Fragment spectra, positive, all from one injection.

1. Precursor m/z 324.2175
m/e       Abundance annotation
283.070   100
149.024   98        C8H5O3+
57.070    15        C4H9+
283.225   13
205.087   5
69.014    2
65.009    2
63.994    2
Identity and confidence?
The ion is C18H30NO4+. Class: Benzene and substituted derivatives. RT = 11.3 min

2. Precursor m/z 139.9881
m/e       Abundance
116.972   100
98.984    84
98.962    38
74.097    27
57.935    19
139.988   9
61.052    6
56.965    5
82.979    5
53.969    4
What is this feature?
Reads as inorganic or metal-containing ion. RT = 11.4 min

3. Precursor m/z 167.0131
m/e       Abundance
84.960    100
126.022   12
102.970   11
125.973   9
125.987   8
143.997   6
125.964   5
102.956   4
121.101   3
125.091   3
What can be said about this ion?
Reads as inorganic or metal-containing ion. RT = 11.1 min

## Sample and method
Organism: Mus musculus
Mass spectrometer: Q Exactive
Preparation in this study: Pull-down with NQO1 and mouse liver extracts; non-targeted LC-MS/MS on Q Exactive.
Material: liver extract
Data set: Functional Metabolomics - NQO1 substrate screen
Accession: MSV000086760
